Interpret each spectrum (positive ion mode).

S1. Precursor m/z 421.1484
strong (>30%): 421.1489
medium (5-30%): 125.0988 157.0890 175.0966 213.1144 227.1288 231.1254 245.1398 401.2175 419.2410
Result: Likely formula C19H26O9 ([M+Na]+, ion C19H26NaO9+). Likely class: Benzene and substituted derivatives. Another ion of the same compound would help confirm this. Confidence 0.87. RT 3.4 min.
Peak formulas, by exact mass: 421.1489: precursor; 245.1398: C12H21O5+ loss of C7H5NaO4; 227.1288: C12H19O4+ loss of C7H7NaO5; 213.1144: C11H17O4+; 175.0966: C8H15O4+

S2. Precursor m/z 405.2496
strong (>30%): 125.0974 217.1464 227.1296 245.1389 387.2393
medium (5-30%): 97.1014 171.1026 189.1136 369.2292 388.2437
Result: Best ion formula, uncertain: C20H37O8+. RT 3.5 min.
Peak formulas, by exact mass: 387.2393: C20H35O7+ loss of H2O; 369.2292: C20H33O6+ loss of 2 H2O; 245.1389: C12H21O5+ loss of C8H16O3; 227.1296: C12H19O4+ loss of C8H18O4; 189.1136: C9H17O4+; 171.1026: C9H15O3+; 125.0974: C8H13O+; 97.1014: C7H13+

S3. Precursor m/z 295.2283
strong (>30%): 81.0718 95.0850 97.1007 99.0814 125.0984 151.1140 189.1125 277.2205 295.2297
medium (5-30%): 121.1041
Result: Ion formula C18H31O3+; adduct and structure open. RT 3.5 min.

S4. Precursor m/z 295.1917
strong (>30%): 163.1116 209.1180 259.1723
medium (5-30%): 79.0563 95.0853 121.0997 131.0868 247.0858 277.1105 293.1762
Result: Ion formula C17H27O4+; adduct and structure open. RT 3.4 min.

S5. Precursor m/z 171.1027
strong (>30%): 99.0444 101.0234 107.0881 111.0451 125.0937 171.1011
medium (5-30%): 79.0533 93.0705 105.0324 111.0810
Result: Likely formula C9H14O3 ([M+H]+, ion C9H15O3+). This scan alone may not settle the call. Confidence 0.70. RT 3.5 min.
Peak formulas, by exact mass: 171.1011: precursor; 111.0810: C7H11O+ loss of C2H4O2; 111.0451: C6H7O2+ loss of C3H8O; 101.0234: C4H5O3+ loss of C5H10; 99.0444: C5H7O2+ loss of C4H8O; 93.0705: C7H9+ loss of C2H6O3
Ranked candidates for C9H14O3 [M+H]+: 5-[(1R)-1-hydroxybutyl]-3-methylideneoxolan-2-one, C=C1CC(C(O)CCC)OC1=O 12%; 2-[(1S)-1-hydroxy-3-methylbutyl]-2H-furan-5-one, CC(C)CC(O)C1C=CC(=O)O1 4%; something else 84%

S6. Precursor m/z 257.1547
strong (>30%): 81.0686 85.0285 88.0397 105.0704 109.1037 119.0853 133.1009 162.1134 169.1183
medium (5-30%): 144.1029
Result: Best ion formula, uncertain: C17H21O2+. Some main peaks are unassigned, so the spectrum may be mixed. RT 3.3 min.

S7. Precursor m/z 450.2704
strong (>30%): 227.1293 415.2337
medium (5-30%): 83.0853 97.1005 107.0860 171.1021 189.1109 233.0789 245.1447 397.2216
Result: Best ion formula, uncertain: C21H40NO9+. RT 3.6 min.
Peak formulas, by exact mass: 415.2337: C21H35O8+ loss of H2O + NH3; 397.2216: C21H33O7+ loss of 2 H2O + NH3; 227.1293: C12H19O4+; 171.1021: C9H15O3+; 107.0860: C8H11+; 83.0853: C6H11+

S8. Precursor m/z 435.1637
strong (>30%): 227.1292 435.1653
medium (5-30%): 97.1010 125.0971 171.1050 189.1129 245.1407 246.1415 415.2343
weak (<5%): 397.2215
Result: Best ion formula, uncertain: C20H28NaO9+. Another ion of the same compound would help confirm this. Confidence 0.64. RT 3.6 min.
Peak formulas, by exact mass: 435.1653: precursor; 245.1407: C12H21O5+ loss of C8H7NaO4; 227.1292: C12H19O4+; 189.1129: C9H17O4+; 125.0971: C8H13O+; 97.1010: C7H13+

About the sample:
Organism: Homo sapiens
Instrument: maXis
Clinical group: rotavirus vaccine non-responder
Treatment: antibiotic use: <1 week
Extract: 90% ethanol
Cesarean delivery: No
Material: stool
Data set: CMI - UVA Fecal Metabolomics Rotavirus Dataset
